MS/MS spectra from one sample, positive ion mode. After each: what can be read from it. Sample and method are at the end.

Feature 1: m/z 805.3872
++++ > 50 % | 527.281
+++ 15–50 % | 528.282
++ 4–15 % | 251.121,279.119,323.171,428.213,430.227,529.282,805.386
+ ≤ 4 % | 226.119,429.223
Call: Ion C37H57N8O10S+, likely [M+H]+ of C37H56N8O10S; structure open. Confidence 0.84. Observed at 3.5 min.
Ranked candidates for C37H56N8O10S [M+H]+: CSCCC(N)C(=O)NC(Cc1ccccc1)C(=O)N1CCCC1C(=O)N1CCCC1C(=O)NC(CCC(N)=O)C(=O)NC(CO)C(=O)NC(C(=O)O)C(C)C (in silico) 0.21; not listed 0.79

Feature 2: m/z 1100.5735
++++ > 50 % | 1100.578 [C55H78N11O13+ precursor]
+++ 15–50 % | 594.322
++ 4–15 % | 230.110,365.226,440.246,595.335,838.450,839.458,871.479,872.476,873.485
+ ≤ 4 % | 240.177,245.129,341.186,350.174,360.193,367.215,376.183,407.243,479.254,577.299,596.328,604.318,609.337,741.383,814.372,1083.551 [C55H75N10O13+ loss of NH3],1096.022
Call: Ion C55H78N11O13+, likely [M+H]+ of C55H77N11O13; structure open. Confidence 0.92. Observed at 3.8 min.
Ranked candidates for C55H77N11O13 [M+H]+: CCC(C)C(NC(=O)C1CCCN1C(=O)CNC(=O)C1CCCN1C(=O)C(Cc1ccccc1)NC(=O)C1CCCN1C(=O)C(Cc1ccc(O)cc1)NC(=O)C(N)C(C)C)C(=O)N1CCCC1C(=O)NC(CC(N)=O)C(=O)O 0.49; not listed 0.51

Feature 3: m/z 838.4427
++++ > 50 % | 365.222,594.328,838.446 [C41H60N9O10+ precursor]
+++ 15–50 % | 230.115,337.227,366.229,595.334,609.344
++ 4–15 % | 155.084 [C12H11+],183.153,211.146,229.159 [C16H21O+],231.119,244.130,245.127,252.141,338.229,399.207,440.259,441.249,581.342,610.340,741.404,821.435
+ ≤ 4 % | 326.207,342.188,512.282,611.336
Call: [M+H]+ of C41H59N9O10; a weak lead is CCC(C)C(NC(=O)C1CCCN1C(=O)CNC(=O)C1CCCN1C(=O)C(Cc1ccccc1)NC(=O)C1CCCN1)C(=O)N1CCCC1C(=O)NC(CC(N)=O)C(=O)O or something close to it. Confidence 0.51. Observed at 3.5 min.
Ranked candidates for C41H59N9O10 [M+H]+: CCC(C)C(NC(=O)C1CCCN1C(=O)CNC(=O)C1CCCN1C(=O)C(Cc1ccccc1)NC(=O)C1CCCN1)C(=O)N1CCCC1C(=O)NC(CC(N)=O)C(=O)O 0.51; CC(C)CC(NC(=O)C1CCCN1C(=O)CNC(=O)C1CCCN1C(=O)C(Cc1ccccc1)NC(=O)C1CCCN1)C(=O)N1CCCC1C(=O)NC(CC(N)=O)C(=O)O (in silico) 0.05; not listed 0.44

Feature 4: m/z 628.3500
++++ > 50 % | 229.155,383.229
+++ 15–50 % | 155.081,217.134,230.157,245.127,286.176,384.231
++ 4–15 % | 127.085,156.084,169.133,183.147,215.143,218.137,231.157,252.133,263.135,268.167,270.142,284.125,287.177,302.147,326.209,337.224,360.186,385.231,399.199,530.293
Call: Tentative composition C32H47N6O7+. The selected precursor is its M+1 isotope peak. Confidence 0.66. Observed at 3.6 min.

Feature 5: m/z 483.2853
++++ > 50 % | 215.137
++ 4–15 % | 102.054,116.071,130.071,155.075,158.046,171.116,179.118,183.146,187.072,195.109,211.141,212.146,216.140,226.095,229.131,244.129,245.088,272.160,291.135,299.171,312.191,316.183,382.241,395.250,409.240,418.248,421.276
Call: Fragments with one fitting formula: 116.071 C5H10NO2+. Ranked ion formulas (unconfirmed): C28H39N2O5+ 0.14. Observed at 3.6 min.

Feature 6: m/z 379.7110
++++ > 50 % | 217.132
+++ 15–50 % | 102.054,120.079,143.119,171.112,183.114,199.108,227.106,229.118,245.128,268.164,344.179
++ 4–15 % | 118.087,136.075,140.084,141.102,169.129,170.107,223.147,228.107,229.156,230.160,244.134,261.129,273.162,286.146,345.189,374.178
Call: Fragments with one fitting formula: 118.087 C5H12NO2+, 102.054 C4H8NO2+. Observed at 3.6 min.

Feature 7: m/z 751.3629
++++ > 50 % | 263.139 [C14H19N2O3+],489.235,751.367 [C38H51N6O10+ precursor]
+++ 15–50 % | 166.086 [C9H12NO2+],169.133 [C9H17N2O+],197.130 [C10H17N2O2+],233.129 [C13H17N2O2+],261.124 [C14H17N2O3+],264.141,326.172,360.192,374.172,392.182,461.239,490.235
++ 4–15 % | 136.075 [C8H10NO+],198.133,209.094,234.131,262.128,293.114,327.174,342.181,343.192,390.166,428.215,462.244,588.304
Call: Likely CC(C)C(NC(=O)C1CCCN1C(=O)C(N)Cc1ccc(O)cc1)C(=O)NC(CCC(=O)O)C(=O)N1CCCC1C(=O)NC(Cc1ccccc1)C(=O)O or a close isomer (C38H50N6O10, [M+H]+). Class: Carboxylic acids and derivatives. Confidence 0.77. Observed at 3.6 min.
Ranked candidates for C38H50N6O10 [M+H]+: CC(C)C(NC(=O)C1CCCN1C(=O)C(N)Cc1ccc(O)cc1)C(=O)NC(CCC(=O)O)C(=O)N1CCCC1C(=O)NC(Cc1ccccc1)C(=O)O 0.77; not listed 0.23

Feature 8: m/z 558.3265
++++ > 50 % | 263.139 [C14H19N2O3+],360.192
+++ 15–50 % | 264.142
++ 4–15 % | 171.150 [C9H19N2O+],195.112 [C10H15N2O2+],361.194
+ ≤ 4 % | 126.055,229.156
Call: Likely CC(C)C(N)C(=O)NC(C(=O)N1CCCC1C(=O)N1CCCC1C(=O)NC(Cc1ccccc1)C(=O)O)C(C)C or a close isomer (C29H43N5O6, [M+H]+). Class: Polypeptides. Confidence 0.77. Observed at 3.5 min.
Ranked candidates for C29H43N5O6 [M+H]+: CC(C)C(N)C(=O)NC(C(=O)N1CCCC1C(=O)N1CCCC1C(=O)NC(Cc1ccccc1)C(=O)O)C(C)C 0.77; not listed 0.23

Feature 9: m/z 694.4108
++++ > 50 % | 244.129
+++ 15–50 % | 255.169
++ 4–15 % | 147.076 [C5H11N2O3+],169.135 [C9H17N2O+],197.129 [C10H17N2O2+],227.177,230.112,245.132,256.174,352.224,440.251
+ ≤ 4 % | 226.114,227.103,229.152,237.163,326.205,353.227,441.251,451.298
Call: Ion C33H56N7O9+, likely [M+H]+ of C33H55N7O9; structure open. Confidence 0.75. Observed at 3.6 min.

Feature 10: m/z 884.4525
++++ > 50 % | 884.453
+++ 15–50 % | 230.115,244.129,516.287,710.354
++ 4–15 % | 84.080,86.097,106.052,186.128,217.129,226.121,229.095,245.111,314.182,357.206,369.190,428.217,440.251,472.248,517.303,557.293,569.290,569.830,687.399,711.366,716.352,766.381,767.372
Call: Fragments with one fitting formula: 86.097 C5H12N+, 84.080 C5H10N+. Often a marker: 86.097 (leucine or isoleucine immonium), 84.080 (lysine or pipecolate immonium); isomers are possible. Observed at 3.4 min.

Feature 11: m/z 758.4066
++++ > 50 % | 344.181
+++ 15–50 % | 227.103,588.302
++ 4–15 % | 199.108 [C9H15N2O3+],217.134 [C13H17N2O+],245.128 [C14H17N2O2+],268.166 [C13H22N3O3+],345.185,387.239,415.233,491.252,589.304,758.411 [C37H56N7O10+ precursor]
+ ≤ 4 % | 247.130
Call: Ion C37H56N7O10+, likely [M+H]+ of C37H55N7O10; structure open. Class: Carboxylic acids and derivatives. Confidence 0.88. Observed at 3.6 min.
Ranked candidates for C37H55N7O10 [M+H]+: CC(NC(=O)C(N)C(C)C)C(=O)N1CCCC1C(=O)NC(Cc1ccccc1)C(=O)N1CCCC1C(=O)NC(CCC(=O)O)C(=O)NC(C(=O)O)C(C)C (in silico) 0.22; not listed 0.78

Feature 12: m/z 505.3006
++++ > 50 % | 229.155 [C11H21N2O3+]
+++ 15–50 % | 136.074
++ 4–15 % | 129.100 [C6H13N2O+],169.135 [C9H17N2O+],183.149 [C10H19N2O+],230.159,249.093 [C17H13O2+],249.160 [C14H21N2O2+],250.166
+ ≤ 4 % | 84.042,137.078,201.102,226.121,245.116,277.158
Call: [M+H]+ of C26H40N4O6; a weak lead is CCC(C)C(NC(=O)C1CCCN1C(=O)C(NC(=O)C(N)Cc1ccc(O)cc1)C(C)CC)C(=O)O or something close to it. Confidence 0.52. Observed at 3.5 min.
Ranked candidates for C26H40N4O6 [M+H]+: CCC(C)C(NC(=O)C1CCCN1C(=O)C(NC(=O)C(N)Cc1ccc(O)cc1)C(C)CC)C(=O)O 0.38; CCC(C)C(NC(=O)C1CCCN1C(=O)C(CC(C)C)NC(=O)C(N)Cc1ccc(O)cc1)C(=O)O (in silico) 0.03; CCC(C)C(NC(=O)C(N)Cc1ccc(O)cc1)C(=O)N1CCCC1C(=O)NC(CC(C)C)C(=O)O (in silico) 0.03; not listed 0.56

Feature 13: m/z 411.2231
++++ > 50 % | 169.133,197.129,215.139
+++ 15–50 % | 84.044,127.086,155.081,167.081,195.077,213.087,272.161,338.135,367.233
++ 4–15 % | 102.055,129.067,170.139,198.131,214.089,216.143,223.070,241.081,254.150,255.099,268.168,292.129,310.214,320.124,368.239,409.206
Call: Mass differences fit CO2 to 367.233. Fragments with one fitting formula: 102.055 C4H8NO2+. Observed at 3.7 min.

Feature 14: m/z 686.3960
++++ > 50 % | 686.401 [C33H52N9O7+ precursor]
+++ 15–50 % | 229.154
++ 4–15 % | 155.084 [C12H11+],183.152,197.103,197.133 [C15H17+],211.145 [C11H19N2O2+],215.138,226.119 [C10H16N3O3+],230.117,245.126,556.293,573.317,669.374 [C33H49N8O7+ loss of NH3]
+ ≤ 4 % | 120.080 [C8H10N+],157.109 [C6H13N4O+],186.131,214.132,217.131 [C8H17N4O3+],244.127,327.215,331.164,360.195,413.228,428.212,441.241,458.240,670.384
Call: [M+H]+ of C33H51N9O7; a weak lead is CCC(C)C(NC(=O)C1CCCN1C(=O)C(Cc1ccccc1)NC(=O)C1CCCN1C(=O)CNC(=O)C(N)CCCNC(=N)N)C(=O)O or something close to it. Class: Polypeptides. This scan alone may not settle the call. Confidence 0.65. Observed at 3.4 min.
Ranked candidates for C33H51N9O7 [M+H]+: CCC(C)C(NC(=O)C1CCCN1C(=O)C(Cc1ccccc1)NC(=O)C1CCCN1C(=O)CNC(=O)C(N)CCCNC(=N)N)C(=O)O 0.65; not listed 0.35

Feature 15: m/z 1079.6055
++++ > 50 % | 1079.609 [C49H83N12O15+ precursor]
+++ 15–50 % | 852.486,853.483,865.479
++ 4–15 % | 228.136,230.113,308.194,409.244,535.325,637.375,638.354,764.432,854.482,866.470,867.479
+ ≤ 4 % | 200.140 [C9H18N3O2+],215.138,325.186,427.260,538.310,636.353,636.379,687.410,731.350,747.394,765.416,830.437,855.461
Call: [M+H]+ of C49H82N12O15; a weak lead is CCC(C)C(NC(=O)C(N)CC(N)=O)C(=O)N1CCCC1C(=O)N1CCCC1C(=O)NC(CC(C)C)C(=O)NC(C(=O)NC(CCC(N)=O)C(=O)NC(C(=O)N1CCCC1C(=O)NC(C(=O)O)C(C)C)C(C)O)C(C)O or something close to it. Class: Polypeptides. Confidence 0.52. Observed at 3.5 min.

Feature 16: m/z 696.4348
++++ > 50 % | 133.085 [C6H13O3+ (piece *CCOCCOCCO)]
+++ 15–50 % | 89.057,177.110 [C8H17O4+ (piece *CCOCCOCCOCCO)],230.112
++ 4–15 % | 87.044 [C4H7O2+],131.070 [C6H11O3+],175.095 [C8H15O4+],178.113,221.136 [C10H21O5+ (piece *CCOCCOCCOCCOCCO)],229.156,255.134,368.218,679.411 [C30H63O16+ loss of NH3],696.432 [C30H66NO16+ precursor]
+ ≤ 4 % | 134.088,213.086,227.132,231.121,265.162,340.218,353.207,680.405
Call: Likely HO-PEG15-OH, OCCOCCOCCOCCOCCOCCOCCOCCOCCOCCOCCOCCOCCOCCOCCO (C30H62O16, [M+NH4]+). Class: Organooxygen compounds. Confidence 0.71. Observed at 3.4 min.
Ranked candidates for C30H62O16 [M+NH4]+: HO-PEG15-OH, OCCOCCOCCOCCOCCOCCOCCOCCOCCOCCOCCOCCOCCOCCOCCO 0.71; not listed 0.29

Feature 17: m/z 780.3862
++++ > 50 % | 780.389 [C37H55N7NaO10+ precursor]
+++ 15–50 % | 244.132,341.181,681.322
++ 4–15 % | 186.121 [C6H17N3NaO2+],195.115,203.100,215.138,230.113,243.136,245.124,270.150,271.144,272.155,316.187,326.221,329.183,342.187,358.152,437.200,497.279,607.311,682.310,777.392,778.407
+ ≤ 4 % | 136.073,257.127,440.260
Call: Ion C37H55N7NaO10+, likely [M+Na]+ of C37H55N7O10; structure open. This ion alone may not settle the call. Confidence 0.72. Observed at 3.7 min.

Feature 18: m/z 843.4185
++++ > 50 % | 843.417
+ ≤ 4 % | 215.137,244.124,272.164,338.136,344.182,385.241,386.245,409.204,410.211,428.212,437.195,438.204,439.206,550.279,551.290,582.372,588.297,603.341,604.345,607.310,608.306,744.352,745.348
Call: Ion C38H60N8NaO12+, likely [M+Na]+ of C38H60N8O12; structure open. This ion alone may not settle the call. Confidence 0.87. Observed at 3.7 min.

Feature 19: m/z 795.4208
++++ > 50 % | 230.114
+++ 15–50 % | 354.167,439.257,467.250,468.254
++ 4–15 % | 86.097 [C5H12N+],197.128,213.086,215.139 [C10H19N2O3+],225.124 [C11H17N2O3+],231.115,243.134,244.130,268.164,272.166,326.170,329.183,344.184,355.165,440.254,566.317,567.325
+ ≤ 4 % | 229.151,314.177,341.177,469.247,538.330
Call: Ion C36H59N8O12+, likely [M+H]+ of C36H58N8O12; structure open. Confidence 0.76. Observed at 3.7 min.
Ranked candidates for C36H58N8O12 [M+H]+: CCC(C)C(NC(=O)C(CCC(=O)O)NC(=O)C(CC(C)C)NC(=O)C1CCC(=O)N1)C(=O)NC(C(=O)N1CCCC1C(=O)NC(CC(N)=O)C(=O)O)C(C)C (in silico) 0.08; CCC(C)C(NC(=O)C1CCC(=O)N1)C(=O)NC(CCC(=O)O)C(=O)NC(C(=O)NC(C(=O)N1CCCC1C(=O)NC(CC(N)=O)C(=O)O)C(C)C)C(C)CC (in silico) 0.03; not listed 0.89

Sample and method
MS platform: maXis
Setting: bioreactor
Time: 1 h
Treatment: Tyrosocholic acid
Data set: Bile Acid Bioreactor Samples
